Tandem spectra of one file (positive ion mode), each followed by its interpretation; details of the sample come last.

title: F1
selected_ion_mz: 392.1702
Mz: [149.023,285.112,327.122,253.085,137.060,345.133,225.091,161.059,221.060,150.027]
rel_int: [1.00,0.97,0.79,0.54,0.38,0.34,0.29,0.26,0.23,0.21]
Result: Tentative composition C20H26NO7+. The call may need more than this one scan. CE 27.5.
Fragment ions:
  345.133 = C19H21O6+
  327.122 = C19H19O5+
  285.112 = C17H17O4+
  225.091 = C15H13O2+
  161.059 = C10H9O2+
  149.023 = C8H5O3+
  137.060 = C8H9O2+

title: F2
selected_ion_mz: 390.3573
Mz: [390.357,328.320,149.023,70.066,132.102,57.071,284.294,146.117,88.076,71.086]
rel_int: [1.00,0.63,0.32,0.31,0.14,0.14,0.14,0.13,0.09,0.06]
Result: Likely CCCCCCCCCCCCCCN(CCOCCO)CCOCCO or a close isomer (C22H47NO4, [M+H]+). Likely class: Organonitrogen compounds. CE 27.5.
Structure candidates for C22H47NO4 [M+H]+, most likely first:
  CCCCCCCCCCCCCCN(CCOCCO)CCOCCO 0.74
  not listed 0.26
Fragment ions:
  390.357 = C22H48NO4+ (precursor)
  328.320 = C20H42NO2+
  146.117 = C7H16NO2+
  132.102 = C6H14NO2+
  88.076 = C4H10NO+
  71.086 = C5H11+
  70.066 = C4H8N+
  57.071 = C4H9+

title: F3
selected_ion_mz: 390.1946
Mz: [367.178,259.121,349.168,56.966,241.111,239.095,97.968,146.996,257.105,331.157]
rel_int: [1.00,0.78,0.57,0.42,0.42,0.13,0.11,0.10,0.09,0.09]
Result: Reads as metal adduct ion. CE 27.5.

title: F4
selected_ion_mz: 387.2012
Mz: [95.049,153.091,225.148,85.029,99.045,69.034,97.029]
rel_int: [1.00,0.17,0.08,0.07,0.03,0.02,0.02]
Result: Likely formula C19H30O8 ([M+H]+, ion C19H31O8+). CE 27.5.
Fragment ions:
  225.148 = C13H21O3+
  153.091 = C9H13O2+
  95.049 = C6H7O+
  85.029 = C4H5O2+

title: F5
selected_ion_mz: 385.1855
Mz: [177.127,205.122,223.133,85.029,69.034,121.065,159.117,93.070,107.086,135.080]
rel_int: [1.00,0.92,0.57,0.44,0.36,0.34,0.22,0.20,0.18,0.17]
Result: Likely formula C19H28O8 ([M+H]+, ion C19H29O8+). CE 27.5.
Fragment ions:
  223.133 = C13H19O3+
  205.122 = C13H17O2+
  177.127 = C12H17O+
  159.117 = C12H15+
  135.080 = C9H11O+
  121.065 = C8H9O+
  107.086 = C8H11+
  93.070 = C7H9+
  85.029 = C4H5O2+
  69.034 = C4H5O+

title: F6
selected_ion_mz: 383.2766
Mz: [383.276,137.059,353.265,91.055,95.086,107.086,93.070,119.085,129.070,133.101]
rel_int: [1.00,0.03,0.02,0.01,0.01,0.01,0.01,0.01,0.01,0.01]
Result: Neutral losses: CH2O to 353.265. Small ions: 133.101 C10H13+, 129.070 C10H9+, 119.085 C9H11+, 107.086 C8H11+, 95.086 C7H11+, 93.070 C7H9+, 91.055 C7H7+. Possible markers: 91.055 (benzyl or tropylium). CE 27.5.

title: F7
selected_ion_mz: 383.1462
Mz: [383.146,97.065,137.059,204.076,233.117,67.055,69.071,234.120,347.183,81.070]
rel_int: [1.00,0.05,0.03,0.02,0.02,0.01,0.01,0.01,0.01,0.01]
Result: Tentative composition C20H24NaO6+. CE 27.5.
Fragment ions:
  383.146 = C20H24NaO6+ (precursor)
  233.117 = C14H17O3+
  204.076 = C10H13NaO3+•
  137.059 = C8H9O2+
  97.065 = C6H9O+
  81.070 = C6H9+
  69.071 = C5H9+
  67.055 = C5H7+

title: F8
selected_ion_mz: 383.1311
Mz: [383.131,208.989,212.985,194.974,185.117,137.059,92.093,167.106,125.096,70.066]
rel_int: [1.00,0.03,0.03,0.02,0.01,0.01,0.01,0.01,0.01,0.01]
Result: Small ions: 125.096 C8H13O+, 70.066 C4H8N+. Possible markers: 70.066 (proline immonium). CE 27.5.

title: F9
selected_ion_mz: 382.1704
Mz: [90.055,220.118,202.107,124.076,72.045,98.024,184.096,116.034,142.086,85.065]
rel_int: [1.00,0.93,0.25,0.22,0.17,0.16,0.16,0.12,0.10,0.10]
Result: [M+H]+ of C15H27NO10; a weak lead is CC(C)(COC1OC(CO)C(O)C(O)C1O)C(O)C(=O)NCCC(=O)O or something close to it. Likely class: Fatty Acyls. CE 27.5.
Structure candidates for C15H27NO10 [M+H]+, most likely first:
  CC(C)(COC1OC(CO)C(O)C(O)C1O)C(O)C(=O)NCCC(=O)O 0.23
  not listed 0.77
Fragment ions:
  220.118 = C9H18NO5+
  202.107 = C9H16NO4+
  184.096 = C9H14NO3+
  142.086 = C7H12NO2+
  124.076 = C7H10NO+
  116.034 = C4H6NO3+
  98.024 = C4H4NO2+
  90.055 = C3H8NO2+
  85.065 = C5H9O+
  72.045 = C3H6NO+

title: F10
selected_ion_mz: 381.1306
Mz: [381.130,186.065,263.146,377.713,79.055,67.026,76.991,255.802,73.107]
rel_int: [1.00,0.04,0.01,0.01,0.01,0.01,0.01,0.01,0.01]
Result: Tentative composition C20H22NaO6+. CE 27.5.

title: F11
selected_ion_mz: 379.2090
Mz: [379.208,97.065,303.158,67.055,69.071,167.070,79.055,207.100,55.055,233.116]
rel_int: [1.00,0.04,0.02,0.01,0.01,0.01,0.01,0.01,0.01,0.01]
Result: Tentative composition C19H32NaO6+. CE 27.5.
Fragment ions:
  379.208 = C19H32NaO6+ (precursor)
  207.100 = C10H16NaO3+
  167.070 = C9H11O3+
  97.065 = C6H9O+
  79.055 = C6H7+
  69.071 = C5H9+
  67.055 = C5H7+
  55.055 = C4H7+

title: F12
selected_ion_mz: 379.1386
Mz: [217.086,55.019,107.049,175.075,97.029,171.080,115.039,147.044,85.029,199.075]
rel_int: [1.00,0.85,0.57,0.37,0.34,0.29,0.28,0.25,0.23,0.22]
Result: Likely formula C19H22O8 ([M+H]+, ion C19H23O8+). CE 27.5.
Fragment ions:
  217.086 = C13H13O3+
  199.075 = C13H11O2+
  175.075 = C11H11O2+
  171.080 = C12H11O+
  147.044 = C9H7O2+
  115.039 = C5H7O3+
  107.049 = C7H7O+
  97.029 = C5H5O2+
  85.029 = C4H5O2+
  55.019 = C3H3O+

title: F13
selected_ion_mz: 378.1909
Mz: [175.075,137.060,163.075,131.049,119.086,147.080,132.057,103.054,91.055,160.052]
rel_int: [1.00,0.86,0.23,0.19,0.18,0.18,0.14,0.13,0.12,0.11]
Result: Tentative composition C20H28NO6+. CE 27.5.
Fragment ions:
  175.075 = C11H11O2+
  163.075 = C10H11O2+
  160.052 = C10H8O2+•
  147.080 = C10H11O+
  137.060 = C8H9O2+
  132.057 = C9H8O+•
  131.049 = C9H7O+
  119.086 = C9H11+
  103.054 = C8H7+
  91.055 = C7H7+

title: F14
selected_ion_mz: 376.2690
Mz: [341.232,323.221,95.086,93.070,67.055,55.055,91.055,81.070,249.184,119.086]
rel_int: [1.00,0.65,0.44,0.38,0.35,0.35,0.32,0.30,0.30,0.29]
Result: Tentative composition C19H38NO6+. CE 27.5.
Fragment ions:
  341.232 = C19H33O5+
  323.221 = C19H31O4+
  249.184 = C16H25O2+
  119.086 = C9H11+
  95.086 = C7H11+
  93.070 = C7H9+
  91.055 = C7H7+
  81.070 = C6H9+
  67.055 = C5H7+
  55.055 = C4H7+

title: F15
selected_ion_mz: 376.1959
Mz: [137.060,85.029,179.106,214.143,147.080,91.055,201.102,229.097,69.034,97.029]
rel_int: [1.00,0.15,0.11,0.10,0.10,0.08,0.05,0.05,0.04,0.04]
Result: [M+NH4]+ of C17H26O8; a weak lead is COc1cc(CCC(C)O)ccc1OC1OC(CO)C(O)C(O)C1O or something close to it. CE 27.5.
Structure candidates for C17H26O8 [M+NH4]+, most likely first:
  COc1cc(CCC(C)O)ccc1OC1OC(CO)C(O)C(O)C1O 0.35
  not listed 0.65
Fragment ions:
  214.143 = C11H20NO3+
  179.106 = C11H15O2+
  147.080 = C10H11O+
  137.060 = C8H9O2+
  97.029 = C5H5O2+
  91.055 = C7H7+
  85.029 = C4H5O2+
  69.034 = C4H5O+

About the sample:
Species named by the depositors: Cycas revoluta
Acquired on: Q Exactive
Dataset: Reference metabolome of Cycas revoluta, several tissues, redundant spectra removed
